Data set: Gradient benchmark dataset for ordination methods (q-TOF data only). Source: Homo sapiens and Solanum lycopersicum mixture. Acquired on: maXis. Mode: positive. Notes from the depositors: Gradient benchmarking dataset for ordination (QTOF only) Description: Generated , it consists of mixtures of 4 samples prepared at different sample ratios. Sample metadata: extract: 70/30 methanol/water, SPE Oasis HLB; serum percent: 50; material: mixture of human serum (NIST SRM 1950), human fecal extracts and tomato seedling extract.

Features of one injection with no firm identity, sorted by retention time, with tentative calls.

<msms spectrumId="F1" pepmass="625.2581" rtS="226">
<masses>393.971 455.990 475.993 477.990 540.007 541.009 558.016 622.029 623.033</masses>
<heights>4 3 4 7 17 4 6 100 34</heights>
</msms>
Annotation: Tentative composition C36H37N2O8+. Much of the strong signal is not assigned to this ion.

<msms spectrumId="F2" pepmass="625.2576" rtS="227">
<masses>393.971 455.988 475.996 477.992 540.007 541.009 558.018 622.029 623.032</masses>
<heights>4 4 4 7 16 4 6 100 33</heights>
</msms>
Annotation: Tentative composition C36H37N2O8+. Much of the strong signal is not assigned to this ion.

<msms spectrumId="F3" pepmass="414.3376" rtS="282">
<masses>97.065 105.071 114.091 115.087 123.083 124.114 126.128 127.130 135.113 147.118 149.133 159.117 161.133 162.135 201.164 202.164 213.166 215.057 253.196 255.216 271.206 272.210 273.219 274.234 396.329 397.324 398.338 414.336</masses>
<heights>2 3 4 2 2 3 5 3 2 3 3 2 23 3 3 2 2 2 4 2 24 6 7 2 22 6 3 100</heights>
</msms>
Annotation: Tentatively Solasodine, CC1CCC2(NC1)OC1CC3C4CC=C5CC(O)CCC5(C)C4CCC3(C)C1C2C (C27H43NO2, [M+H]+). Class: Steroids and steroid derivatives. A better scan would help confirm this. (p = 0.67).
Candidates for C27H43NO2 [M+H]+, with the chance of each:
  Solasodine, CC1CCC2(NC1)OC1CC3C4CC=C5CC(O)CCC5(C)C4CCC3(C)C1C2C (0.67)
  CC1=C(CCC(C)CN)OC2CC3C4CC=C5CC(O)CCC5(C)C4CCC3(C)C12 (0.04)
  CC1CCC2(NC1)OC1CC3C4CC=C5CC(O)CCC5(C)C4CCC3C1(C)C2C (0.03)
  CC1CCC2(NC1)OC1CC3C4CCC5CCC=C(O)C5(C)C4CCC3(C)C1C2C (0.03)
  something else (0.23)
Fragment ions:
  414.336: C27H44NO2+ precursor
  271.206: C19H27O+ (loss of C8H17NO)
  253.196: C19H25+ (loss of C8H19NO2)
  201.164: C15H21+
  161.133: C12H17+
  159.117: C12H15+
  149.133: C11H17+
  147.118: C11H15+
  126.128: C8H16N+
  114.091: C6H12NO+
  97.065: C6H9O+

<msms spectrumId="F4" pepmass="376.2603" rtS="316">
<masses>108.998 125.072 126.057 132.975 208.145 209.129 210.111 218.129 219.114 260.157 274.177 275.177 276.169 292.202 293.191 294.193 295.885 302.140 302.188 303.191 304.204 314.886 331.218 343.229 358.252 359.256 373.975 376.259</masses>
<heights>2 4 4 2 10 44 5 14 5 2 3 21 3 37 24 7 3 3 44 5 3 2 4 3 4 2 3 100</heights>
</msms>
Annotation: [M+H]+ of C21H33N3O3; a weak lead is CC(C)(C)C(=O)Nc1cc(NC(=O)C(C)(C)C)cc(NC(=O)C(C)(C)C)c1 or something close to it. Class: Benzene and substituted derivatives. (p = 0.52).
Candidates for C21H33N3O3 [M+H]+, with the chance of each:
  CC(C)(C)C(=O)Nc1cc(NC(=O)C(C)(C)C)cc(NC(=O)C(C)(C)C)c1 (0.40)
  something else (0.60)
Fragment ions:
  376.259: C21H34N3O3+ precursor
  302.188: C19H26O3+•
  292.202: C16H26N3O2+ (loss of C5H8O)
  276.169: C15H22N3O2+ (loss of C6H12O)
  219.114: C12H15N2O2+ (loss of C9H19NO)
  218.129: C12H16N3O+ (loss of C9H18O2)
  210.111: C11H16NO3+ (loss of C10H18N2)
  209.129: C11H17N2O2+ (loss of C10H17NO)
  208.145: C11H18N3O+ (loss of C10H16O2)

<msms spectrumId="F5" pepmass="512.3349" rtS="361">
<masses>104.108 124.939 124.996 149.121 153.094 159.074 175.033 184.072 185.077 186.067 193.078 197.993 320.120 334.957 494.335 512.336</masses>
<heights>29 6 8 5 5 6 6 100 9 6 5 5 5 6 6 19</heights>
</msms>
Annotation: Tentatively the lipid LPC 16:0;O (C24H50NO8P, [M+H]+). (p = 0.81).
Fragment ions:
  512.336: C24H51NO8P+ precursor
  184.072: C5H15NO4P+
  104.108: C5H14NO+

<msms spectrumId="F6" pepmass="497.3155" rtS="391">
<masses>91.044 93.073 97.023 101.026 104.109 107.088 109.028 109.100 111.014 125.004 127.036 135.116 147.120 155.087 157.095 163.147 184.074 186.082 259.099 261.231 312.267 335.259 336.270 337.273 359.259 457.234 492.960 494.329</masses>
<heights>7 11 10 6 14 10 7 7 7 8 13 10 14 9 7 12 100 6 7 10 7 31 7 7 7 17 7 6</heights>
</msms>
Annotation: Precursor loses C6H10O5 to 335.259. By mass alone: 135.116 C10H15+. No confident formula. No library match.

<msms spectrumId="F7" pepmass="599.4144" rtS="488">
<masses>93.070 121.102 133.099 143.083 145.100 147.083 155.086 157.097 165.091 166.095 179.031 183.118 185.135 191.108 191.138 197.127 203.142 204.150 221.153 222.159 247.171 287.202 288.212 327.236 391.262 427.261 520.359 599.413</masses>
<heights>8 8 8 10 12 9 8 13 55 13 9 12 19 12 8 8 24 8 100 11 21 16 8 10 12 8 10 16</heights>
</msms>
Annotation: Tentative composition C40H55O4+. Class: Prenol lipids. A better scan would help confirm this. (p = 0.75).
Fragment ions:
  599.413: C40H55O4+ precursor
  391.262: C27H35O2+
  287.202: C19H27O2+
  221.153: C14H21O2+
  203.142: C14H19O+
  191.108: C12H15O2+
  183.118: C14H15+
  165.091: C10H13O2+
  155.086: C12H11+
  121.102: C9H13+
  93.070: C7H9+

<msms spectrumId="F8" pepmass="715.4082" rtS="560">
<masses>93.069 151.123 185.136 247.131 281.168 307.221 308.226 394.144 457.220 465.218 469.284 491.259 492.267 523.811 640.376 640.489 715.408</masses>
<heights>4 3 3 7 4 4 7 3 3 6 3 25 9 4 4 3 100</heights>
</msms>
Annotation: Precursor loses C2H5NO2 to 640.376. By mass alone: 151.123 C9H15N2+. No confident formula. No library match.

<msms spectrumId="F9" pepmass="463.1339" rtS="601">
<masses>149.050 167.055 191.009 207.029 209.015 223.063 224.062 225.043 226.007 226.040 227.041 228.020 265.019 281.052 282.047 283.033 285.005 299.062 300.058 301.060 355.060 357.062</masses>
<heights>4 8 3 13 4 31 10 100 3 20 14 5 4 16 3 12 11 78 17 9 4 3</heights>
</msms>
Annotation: No confident formula. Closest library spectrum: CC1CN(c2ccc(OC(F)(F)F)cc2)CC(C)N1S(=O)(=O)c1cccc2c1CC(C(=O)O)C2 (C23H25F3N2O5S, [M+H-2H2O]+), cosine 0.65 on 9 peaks; too weak to name it.

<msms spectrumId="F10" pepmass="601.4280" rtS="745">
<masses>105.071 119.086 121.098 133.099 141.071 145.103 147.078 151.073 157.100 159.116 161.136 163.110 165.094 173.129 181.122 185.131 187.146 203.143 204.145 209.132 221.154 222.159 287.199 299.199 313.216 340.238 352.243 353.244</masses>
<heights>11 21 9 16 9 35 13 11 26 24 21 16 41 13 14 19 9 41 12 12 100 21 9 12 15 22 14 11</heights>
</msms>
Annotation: Tentative composition C40H57O4+. A better scan would help confirm this.

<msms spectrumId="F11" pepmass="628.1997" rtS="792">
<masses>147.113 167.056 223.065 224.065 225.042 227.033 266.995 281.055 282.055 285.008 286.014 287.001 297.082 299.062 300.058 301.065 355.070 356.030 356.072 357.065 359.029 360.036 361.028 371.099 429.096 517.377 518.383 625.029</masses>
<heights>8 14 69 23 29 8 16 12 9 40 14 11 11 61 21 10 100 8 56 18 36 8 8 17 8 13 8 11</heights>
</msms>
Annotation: Reads as siloxane background ion. (p = 0.95)

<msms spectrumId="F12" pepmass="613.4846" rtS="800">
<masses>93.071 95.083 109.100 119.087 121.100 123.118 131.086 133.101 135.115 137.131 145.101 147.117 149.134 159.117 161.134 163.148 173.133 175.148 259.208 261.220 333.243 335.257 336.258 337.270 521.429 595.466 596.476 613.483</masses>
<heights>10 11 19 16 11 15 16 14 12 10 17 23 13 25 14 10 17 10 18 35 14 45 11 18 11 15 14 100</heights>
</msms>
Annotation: Ion formula C39H65O5+; adduct and structure open. A better scan would help confirm this.

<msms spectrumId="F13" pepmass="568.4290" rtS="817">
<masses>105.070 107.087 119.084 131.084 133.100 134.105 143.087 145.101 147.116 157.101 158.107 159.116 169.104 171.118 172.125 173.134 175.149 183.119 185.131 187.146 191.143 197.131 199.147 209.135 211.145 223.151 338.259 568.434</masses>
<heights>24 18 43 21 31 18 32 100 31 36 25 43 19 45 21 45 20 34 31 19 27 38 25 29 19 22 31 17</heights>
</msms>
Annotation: By mass alone: 159.116 C12H15+, 157.101 C12H13+, 147.116 C11H15+, 145.101 C11H13+, 105.070 C8H9+. No confident formula. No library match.

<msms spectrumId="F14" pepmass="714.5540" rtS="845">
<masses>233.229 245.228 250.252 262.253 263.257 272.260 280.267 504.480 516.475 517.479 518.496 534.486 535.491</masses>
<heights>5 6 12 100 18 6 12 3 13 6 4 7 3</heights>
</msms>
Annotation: Tentatively the lipid HexCer 34:2;O3 (C40H75NO9, [M+H]+). A better scan would help confirm this. (p = 0.91).
Fragment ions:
  534.486: C34H64NO3+ (loss of C6H12O6)
  518.496: C34H64NO2+ (loss of C6H12O7)
  262.253: C18H32N+
  250.252: C17H32N+

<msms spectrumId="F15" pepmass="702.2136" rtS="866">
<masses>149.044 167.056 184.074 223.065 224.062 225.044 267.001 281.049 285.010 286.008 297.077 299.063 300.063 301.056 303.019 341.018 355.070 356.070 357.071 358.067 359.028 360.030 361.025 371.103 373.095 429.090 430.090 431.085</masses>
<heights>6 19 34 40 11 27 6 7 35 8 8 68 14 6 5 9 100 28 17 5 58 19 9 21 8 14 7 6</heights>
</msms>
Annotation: Reads as siloxane background ion. (p = 0.95)

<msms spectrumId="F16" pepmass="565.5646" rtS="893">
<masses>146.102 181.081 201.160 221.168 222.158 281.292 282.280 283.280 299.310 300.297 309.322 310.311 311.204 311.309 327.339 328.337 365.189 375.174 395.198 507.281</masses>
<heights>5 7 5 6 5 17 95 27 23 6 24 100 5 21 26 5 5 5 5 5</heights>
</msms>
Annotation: [M+H]+ of C36H72N2O2; probably N-[2-(hexadecanoylamino)ethyl]octadecanamide, CCCCCCCCCCCCCCCCCC(=O)NCCNC(=O)CCCCCCCCCCCCCCC or a near isomer. Class: Fatty Acyls. A better scan would help confirm this. (p = 0.73).
Candidates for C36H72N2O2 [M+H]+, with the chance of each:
  N-[2-(hexadecanoylamino)ethyl]octadecanamide, CCCCCCCCCCCCCCCCCC(=O)NCCNC(=O)CCCCCCCCCCCCCCC (0.73)
  something else (0.27)
Fragment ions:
  310.311: C20H40NO+
  282.280: C18H36NO+
  201.160: C10H21N2O2+

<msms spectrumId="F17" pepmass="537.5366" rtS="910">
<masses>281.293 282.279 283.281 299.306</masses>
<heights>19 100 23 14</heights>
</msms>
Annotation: [M+H]+ of C34H68N2O2; a weak lead is N-[2-(hexadecanoylamino)ethyl]hexadecanamide, CCCCCCCCCCCCCCCC(=O)NCCNC(=O)CCCCCCCCCCCCCCC or something close to it. Class: Fatty Acyls. (p = 0.51).
Candidates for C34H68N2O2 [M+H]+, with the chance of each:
  N-[2-(hexadecanoylamino)ethyl]hexadecanamide, CCCCCCCCCCCCCCCC(=O)NCCNC(=O)CCCCCCCCCCCCCCC (0.49)
  something else (0.51)
Fragment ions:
  299.306: C18H39N2O+
  282.279: C18H36NO+

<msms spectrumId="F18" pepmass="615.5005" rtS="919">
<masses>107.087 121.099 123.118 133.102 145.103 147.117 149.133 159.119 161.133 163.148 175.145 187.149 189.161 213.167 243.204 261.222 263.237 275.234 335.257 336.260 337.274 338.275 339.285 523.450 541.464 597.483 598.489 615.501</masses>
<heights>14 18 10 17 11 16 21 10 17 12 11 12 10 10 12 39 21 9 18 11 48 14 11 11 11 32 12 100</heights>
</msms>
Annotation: Tentative composition C39H67O5+.

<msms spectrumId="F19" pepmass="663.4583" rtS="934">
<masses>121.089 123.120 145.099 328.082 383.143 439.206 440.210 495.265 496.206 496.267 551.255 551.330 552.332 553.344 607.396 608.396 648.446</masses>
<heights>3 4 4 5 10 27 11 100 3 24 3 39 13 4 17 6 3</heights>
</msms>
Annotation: [M+H]+ of C42H63O4P, probably Tris(2,4-di-tert-butylphenyl)phosphate, CC(C)(C)c1ccc(OP(=O)(Oc2ccc(C(C)(C)C)cc2C(C)(C)C)Oc2ccc(C(C)(C)C)cc2C(C)(C)C)c(C(C)(C)C)c1. Class: Organic phosphoric acids and derivatives. (p = 0.82).
Candidates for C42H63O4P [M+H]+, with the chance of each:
  Tris(2,4-di-tert-butylphenyl)phosphate, CC(C)(C)c1ccc(OP(=O)(Oc2ccc(C(C)(C)C)cc2C(C)(C)C)Oc2ccc(C(C)(C)C)cc2C(C)(C)C)c(C(C)(C)C)c1 (0.82)
  something else (0.18)
Fragment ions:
  553.344: C34H50O4P+ (loss of C8H14)
  551.330: C34H48O4P+ (loss of C8H16)
  495.265: C30H40O4P+ (loss of C12H24)
  439.206: C26H32O4P+
